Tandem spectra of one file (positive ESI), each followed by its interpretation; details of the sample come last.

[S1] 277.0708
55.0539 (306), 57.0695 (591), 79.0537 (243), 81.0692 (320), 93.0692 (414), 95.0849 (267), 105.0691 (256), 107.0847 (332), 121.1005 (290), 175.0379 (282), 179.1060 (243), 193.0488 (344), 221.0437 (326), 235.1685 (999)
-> Best ion formula, uncertain: C14H13O6+. This spectrum alone may not be enough to confirm it. RT 12.6 min.

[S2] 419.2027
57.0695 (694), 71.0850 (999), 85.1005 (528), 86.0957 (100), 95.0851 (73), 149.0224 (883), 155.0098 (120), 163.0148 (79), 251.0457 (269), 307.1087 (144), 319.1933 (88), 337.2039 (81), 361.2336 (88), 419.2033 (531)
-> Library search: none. No formula scored well. Low-mass fragments fit 95.0851 C7H11+, 86.0957 C5H12N+, 85.1005 C6H13+, 71.0850 C5H11+, 57.0695 C4H9+. RT 12.6 min.

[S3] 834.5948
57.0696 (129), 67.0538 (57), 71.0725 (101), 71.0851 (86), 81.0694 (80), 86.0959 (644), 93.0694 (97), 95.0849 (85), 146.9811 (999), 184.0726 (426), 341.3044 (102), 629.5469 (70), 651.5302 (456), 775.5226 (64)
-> Ion C46H86NNaO8P+, likely [M+Na]+ of C46H86NO8P; structure open. Class: Glycerophospholipids. Estimated probability 0.83. RT 12.6 min.
Assigned peaks: 57.0696 C4H9+; 67.0538 C5H7+; 71.0851 C5H11+; 81.0694 C6H9+; 86.0959 C5H12N+; 93.0694 C7H9+; 95.0849 C7H11+; 146.9811 C2H5NaO4P+; 341.3044 C24H39N+•; 629.5469 C41H73O4+; 651.5302 C43H71O4+ (C3H15NNaO4P lost)

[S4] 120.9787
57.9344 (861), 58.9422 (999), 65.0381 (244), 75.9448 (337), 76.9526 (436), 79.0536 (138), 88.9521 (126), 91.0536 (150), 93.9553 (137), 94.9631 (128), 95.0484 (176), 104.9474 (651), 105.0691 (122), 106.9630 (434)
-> Likely inorganic or metal-containing ion. Estimated probability 0.80. RT 12.6 min.

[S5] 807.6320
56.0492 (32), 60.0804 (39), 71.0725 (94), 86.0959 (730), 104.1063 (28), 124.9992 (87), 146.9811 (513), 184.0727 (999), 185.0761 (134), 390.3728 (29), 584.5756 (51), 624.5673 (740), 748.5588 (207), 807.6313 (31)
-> Best ion formula, uncertain: C45H89N2NaO6P+. Estimated probability 0.77. RT 12.6 min.
Assigned peaks: 86.0959 C5H12N+; 146.9811 C2H5NaO4P+; 624.5673 C42H74NO2+ (C3H15NNaO4P lost); 807.6313 precursor

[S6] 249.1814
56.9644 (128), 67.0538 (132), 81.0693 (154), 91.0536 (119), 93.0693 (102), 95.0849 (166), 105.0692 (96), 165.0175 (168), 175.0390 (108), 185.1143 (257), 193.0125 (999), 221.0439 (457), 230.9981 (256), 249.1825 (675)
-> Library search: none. No formula scored well. Low-mass fragments fit 95.0849 C7H11+, 81.0693 C6H9+, 67.0538 C5H7+. RT 12.7 min.

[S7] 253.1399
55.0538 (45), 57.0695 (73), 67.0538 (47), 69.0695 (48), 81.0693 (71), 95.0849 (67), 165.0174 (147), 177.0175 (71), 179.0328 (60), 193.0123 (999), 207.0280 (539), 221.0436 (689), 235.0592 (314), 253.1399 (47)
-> Best ion formula, uncertain: C12H22NaO4+. This spectrum alone may not be enough to confirm it. Some main peaks are unassigned, so the spectrum may be mixed. RT 12.7 min.

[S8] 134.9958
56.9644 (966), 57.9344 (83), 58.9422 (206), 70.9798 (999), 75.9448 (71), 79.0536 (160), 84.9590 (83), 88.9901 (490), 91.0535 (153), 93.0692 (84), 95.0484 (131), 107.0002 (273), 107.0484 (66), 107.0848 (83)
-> Reads as calcium adduct ion (CaC2H7O4+). Estimated probability 0.93. RT 12.7 min.

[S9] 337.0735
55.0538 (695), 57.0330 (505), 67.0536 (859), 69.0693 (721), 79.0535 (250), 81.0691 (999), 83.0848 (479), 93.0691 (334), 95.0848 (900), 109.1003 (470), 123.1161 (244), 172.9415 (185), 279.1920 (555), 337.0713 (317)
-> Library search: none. Formula candidates: C10H18NaO11+, score 0.19; C16H17O6S+, score 0.12. Low-mass fragments fit 123.1161 C9H15+, 109.1003 C8H13+, 95.0848 C7H11+, 93.0691 C7H9+, 83.0848 C6H11+, 81.0691 C6H9+, 79.0535 C6H7+, 69.0693 C5H9+, 67.0536 C5H7+, 57.0330 C3H5O+, 55.0538 C4H7+. RT 12.7 min.

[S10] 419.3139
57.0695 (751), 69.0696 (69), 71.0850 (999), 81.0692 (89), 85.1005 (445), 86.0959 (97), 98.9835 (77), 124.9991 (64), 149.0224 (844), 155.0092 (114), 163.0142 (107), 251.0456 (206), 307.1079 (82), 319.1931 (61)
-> [M+H]+ of C26H42O4; probably Diisononyl phthalate, CC(C)CCCCCCOC(=O)c1ccccc1C(=O)OCCCCCCC(C)C or a near isomer. Class: Benzene and substituted derivatives. Estimated probability 0.70. RT 12.7 min.
Ranked candidates for C26H42O4 [M+H]+: Diisononyl phthalate, CC(C)CCCCCCOC(=O)c1ccccc1C(=O)OCCCCCCC(C)C: 39%; Dinonyl phthalate, CCCCCCCCCOC(=O)c1ccccc1C(=O)OCCCCCCCCC: 5%; Bis(3,5,5-trimethylhexyl) phthalate, CC(CCOC(=O)c1ccccc1C(=O)OCCC(C)CC(C)(C)C)CC(C)(C)C: 5%; Maxacalcitol, C=C1C(=CC=C2CCCC3(C)C2CCC3C(C)OCCC(C)(C)O)CC(O)CC1O: 4%; not listed: 47%
Assigned peaks: 57.0695 C4H9+; 69.0696 C5H9+; 71.0850 C5H11+; 81.0692 C6H9+; 85.1005 C6H13+; 149.0224 C8H5O3+

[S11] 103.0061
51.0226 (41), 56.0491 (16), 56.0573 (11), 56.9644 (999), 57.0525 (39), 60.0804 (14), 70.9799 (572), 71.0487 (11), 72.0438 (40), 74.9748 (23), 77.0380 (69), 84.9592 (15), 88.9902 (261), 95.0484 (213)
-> Reads as calcium adduct ion (CaC2H7O2+). Estimated probability 0.65. RT 12.7 min.

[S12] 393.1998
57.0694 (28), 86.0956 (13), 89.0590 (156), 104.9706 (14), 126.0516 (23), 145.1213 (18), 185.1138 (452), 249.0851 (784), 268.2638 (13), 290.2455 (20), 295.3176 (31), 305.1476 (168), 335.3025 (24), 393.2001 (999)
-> [M+Na]+ of C16H35O7P; best candidate, uncertain: bis[2-(2-butoxyethoxy)ethyl] hydrogen phosphite, CCCCOCCOCCOP(O)OCCOCCOCCCC. Estimated probability 0.64. RT 12.7 min.
Ranked candidates for C16H35O7P [M+Na]+: bis[2-(2-butoxyethoxy)ethyl] hydrogen phosphite, CCCCOCCOCCOP(O)OCCOCCOCCCC: 64%; not listed: 36%
Assigned peaks: 89.0590 C4H9O2+; 185.1138 C8H18NaO3+; 249.0851 C8H19NaO5P+ (C8H16O2 lost); 305.1476 C12H27NaO5P+ (C4H8O2 lost); 393.2001 precursor

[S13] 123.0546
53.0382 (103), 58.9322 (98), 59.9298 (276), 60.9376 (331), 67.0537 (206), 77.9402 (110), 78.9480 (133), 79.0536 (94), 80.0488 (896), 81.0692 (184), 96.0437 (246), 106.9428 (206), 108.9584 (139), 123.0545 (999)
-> Best structure, with high confidence: Nicotinamide, NC(=O)c1cccnc1 (C6H6N2O, [M+H]+). RT 12.7 min.

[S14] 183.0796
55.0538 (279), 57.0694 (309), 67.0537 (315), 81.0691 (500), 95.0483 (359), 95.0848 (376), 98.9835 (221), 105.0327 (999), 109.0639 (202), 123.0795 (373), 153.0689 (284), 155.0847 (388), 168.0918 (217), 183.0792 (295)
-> Ion formula C13H11O+; adduct and structure open. RT 12.7 min.

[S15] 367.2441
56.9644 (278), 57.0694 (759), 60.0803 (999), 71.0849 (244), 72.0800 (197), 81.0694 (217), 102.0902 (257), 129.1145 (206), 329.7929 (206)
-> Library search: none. No formula scored well. Low-mass fragments fit 102.0902 C5H12NO+, 81.0694 C6H9+, 72.0800 C4H10N+, 71.0849 C5H11+, 60.0803 C3H10N+, 57.0694 C4H9+. RT 12.7 min.

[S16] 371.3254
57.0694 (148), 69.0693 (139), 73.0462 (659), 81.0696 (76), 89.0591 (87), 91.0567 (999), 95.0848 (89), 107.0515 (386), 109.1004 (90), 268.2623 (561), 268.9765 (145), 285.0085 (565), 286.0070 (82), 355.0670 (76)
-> Best ion formula, uncertain: C21H43N2O3+. Some main peaks are unassigned, so the spectrum may be mixed. RT 12.7 min.

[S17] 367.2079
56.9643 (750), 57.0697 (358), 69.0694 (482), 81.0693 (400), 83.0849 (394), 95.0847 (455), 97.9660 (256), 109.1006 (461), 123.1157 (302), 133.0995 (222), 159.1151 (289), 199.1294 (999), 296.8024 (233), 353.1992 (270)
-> Best ion formula, uncertain: C18H32NaO6+. This spectrum alone may not be enough to confirm it. Estimated probability 0.61. RT 12.7 min.
Assigned peaks: 57.0697 C4H9+; 69.0694 C5H9+; 81.0693 C6H9+; 83.0849 C6H11+; 95.0847 C7H11+; 109.1006 C8H13+; 123.1157 C9H15+; 133.0995 C10H13+; 159.1151 C12H15+; 199.1294 C9H20NaO3+ (C9H12O3 lost)

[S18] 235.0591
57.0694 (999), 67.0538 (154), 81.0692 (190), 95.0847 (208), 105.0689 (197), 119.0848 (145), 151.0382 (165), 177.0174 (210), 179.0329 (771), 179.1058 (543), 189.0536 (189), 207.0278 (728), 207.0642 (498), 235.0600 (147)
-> Ion formula C12H11O5+; adduct and structure open. Estimated probability 0.99. RT 12.7 min.
Assigned peaks: 67.0538 C5H7+ (C7H4O5 lost); 105.0689 C8H9+ (C4H2O5 lost); 119.0848 C9H11+ (C3O5 lost); 151.0382 C8H7O3+ (C4H4O2 lost); 177.0174 C9H5O4+ (C3H6O lost); 179.0329 C9H7O4+ (C3H4O lost); 189.0536 C11H9O3+ (CH2O2 lost); 207.0278 C10H7O5+ (C2H4 lost); 207.0642 C11H11O4+ (CO lost); 235.0600 precursor

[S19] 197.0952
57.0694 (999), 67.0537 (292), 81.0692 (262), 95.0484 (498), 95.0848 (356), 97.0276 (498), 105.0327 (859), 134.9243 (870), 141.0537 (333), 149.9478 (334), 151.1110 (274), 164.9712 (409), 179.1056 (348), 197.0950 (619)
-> Best ion formula, uncertain: C14H13O+. RT 12.7 min.

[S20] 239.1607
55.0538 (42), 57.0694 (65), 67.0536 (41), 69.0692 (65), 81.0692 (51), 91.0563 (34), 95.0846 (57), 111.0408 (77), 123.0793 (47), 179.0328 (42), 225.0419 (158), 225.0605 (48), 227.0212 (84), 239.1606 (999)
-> Ion C12H24NaO3+, likely [M+Na]+ of C12H24O3; structure open. Estimated probability 0.84. RT 12.7 min.
Assigned peaks: 55.0538 C4H7+ (C8H17NaO3 lost); 57.0694 C4H9+ (C8H15NaO3 lost); 67.0536 C5H7+ (C7H17NaO3 lost); 69.0692 C5H9+ (C7H15NaO3 lost); 81.0692 C6H9+ (C6H15NaO3 lost); 95.0846 C7H11+ (C5H13NaO3 lost); 111.0408 C4H8NaO2+ (C8H16O lost); 123.0793 C8H11O+ (C4H13NaO2 lost); 239.1606 precursor

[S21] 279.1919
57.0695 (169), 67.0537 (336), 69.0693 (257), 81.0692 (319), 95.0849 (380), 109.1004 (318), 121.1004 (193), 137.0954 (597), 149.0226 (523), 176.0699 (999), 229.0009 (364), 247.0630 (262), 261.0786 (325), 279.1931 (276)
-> Best ion formula, uncertain: C17H27O3+. Estimated probability 0.78. RT 12.7 min.
Assigned peaks: 57.0695 C4H9+; 67.0537 C5H7+; 69.0693 C5H9+; 81.0692 C6H9+ (C11H18O3 lost); 95.0849 C7H11+ (C10H16O3 lost); 109.1004 C8H13+ (C9H14O3 lost); 121.1004 C9H13+ (C8H14O3 lost); 137.0954 C9H13O+ (C8H14O2 lost); 279.1931 precursor

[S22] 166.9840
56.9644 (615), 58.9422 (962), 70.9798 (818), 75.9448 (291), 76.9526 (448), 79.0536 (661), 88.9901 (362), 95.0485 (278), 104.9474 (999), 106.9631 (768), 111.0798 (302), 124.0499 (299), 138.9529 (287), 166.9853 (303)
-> Likely inorganic or metal-containing ion. Estimated probability 0.80. RT 12.7 min.

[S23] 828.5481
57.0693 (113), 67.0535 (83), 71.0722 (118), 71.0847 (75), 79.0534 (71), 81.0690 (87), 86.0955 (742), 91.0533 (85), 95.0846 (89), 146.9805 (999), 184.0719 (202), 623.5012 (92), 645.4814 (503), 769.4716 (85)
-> Ion C46H80NNaO8P+, likely [M+Na]+ of C46H80NO8P; structure open. Class: Glycerophospholipids. Estimated probability 0.83. RT 12.7 min.
Assigned peaks: 57.0693 C4H9+; 67.0535 C5H7+; 71.0847 C5H11+; 79.0534 C6H7+; 81.0690 C6H9+; 86.0955 C5H12N+; 91.0533 C7H7+; 95.0846 C7H11+; 146.9805 C2H5NaO4P+; 769.4716 C43H71NaO8P+ (C3H9N lost)

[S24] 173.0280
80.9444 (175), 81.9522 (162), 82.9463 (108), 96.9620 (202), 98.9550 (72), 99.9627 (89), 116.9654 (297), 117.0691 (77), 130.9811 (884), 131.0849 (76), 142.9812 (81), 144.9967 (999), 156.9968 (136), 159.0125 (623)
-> Likely inorganic or metal-containing ion. This scan alone may not settle the call. Estimated probability 0.78. RT 12.7 min.

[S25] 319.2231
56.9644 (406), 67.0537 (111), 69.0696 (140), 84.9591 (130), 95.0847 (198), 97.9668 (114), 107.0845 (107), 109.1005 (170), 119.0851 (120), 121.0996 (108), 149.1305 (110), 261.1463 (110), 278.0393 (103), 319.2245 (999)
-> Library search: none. No formula scored well. Low-mass fragments fit 119.0851 C9H11+, 109.1005 C8H13+, 107.0845 C8H11+, 95.0847 C7H11+, 69.0696 C5H9+, 67.0537 C5H7+. RT 12.7 min.

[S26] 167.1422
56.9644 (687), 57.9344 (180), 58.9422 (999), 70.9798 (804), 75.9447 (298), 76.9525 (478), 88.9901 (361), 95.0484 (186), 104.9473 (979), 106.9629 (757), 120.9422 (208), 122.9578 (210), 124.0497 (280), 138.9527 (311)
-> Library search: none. No formula scored well. Low-mass fragments fit 95.0484 C6H7O+. RT 12.7 min.

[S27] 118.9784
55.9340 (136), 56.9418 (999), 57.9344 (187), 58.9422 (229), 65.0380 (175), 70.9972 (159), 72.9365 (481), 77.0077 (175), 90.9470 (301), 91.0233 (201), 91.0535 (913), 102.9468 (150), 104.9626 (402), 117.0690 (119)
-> Reads as iron adduct ion (FeC2H7O2+). Estimated probability 0.97. RT 12.7 min.

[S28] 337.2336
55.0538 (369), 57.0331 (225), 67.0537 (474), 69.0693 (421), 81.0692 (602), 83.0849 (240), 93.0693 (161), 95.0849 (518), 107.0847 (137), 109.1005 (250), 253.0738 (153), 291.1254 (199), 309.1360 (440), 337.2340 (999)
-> Best ion formula, uncertain: C18H34NaO4+. Estimated probability 0.53. RT 12.8 min.
Assigned peaks: 55.0538 C4H7+; 57.0331 C3H5O+; 67.0537 C5H7+; 69.0693 C5H9+; 81.0692 C6H9+; 83.0849 C6H11+; 93.0693 C7H9+; 95.0849 C7H11+; 107.0847 C8H11+; 109.1005 C8H13+; 337.2340 precursor

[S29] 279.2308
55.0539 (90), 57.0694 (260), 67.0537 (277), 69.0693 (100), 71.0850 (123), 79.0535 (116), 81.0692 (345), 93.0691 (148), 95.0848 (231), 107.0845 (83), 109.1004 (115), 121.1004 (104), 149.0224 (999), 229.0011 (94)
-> Ion formula C18H31O2+; adduct and structure open. Class: Fatty Acyls. Estimated probability 1.00. RT 12.8 min.
Assigned peaks: 55.0539 C4H7+; 57.0694 C4H9+; 67.0537 C5H7+; 69.0693 C5H9+; 71.0850 C5H11+; 79.0535 C6H7+; 81.0692 C6H9+ (C12H22O2 lost); 93.0691 C7H9+ (C11H22O2 lost); 95.0848 C7H11+ (C11H20O2 lost); 107.0845 C8H11+ (C10H20O2 lost); 109.1004 C8H13+ (C10H18O2 lost); 121.1004 C9H13+ (C9H18O2 lost)

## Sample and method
Mass spectrometer: Orbitrap Fusion Lumos
Study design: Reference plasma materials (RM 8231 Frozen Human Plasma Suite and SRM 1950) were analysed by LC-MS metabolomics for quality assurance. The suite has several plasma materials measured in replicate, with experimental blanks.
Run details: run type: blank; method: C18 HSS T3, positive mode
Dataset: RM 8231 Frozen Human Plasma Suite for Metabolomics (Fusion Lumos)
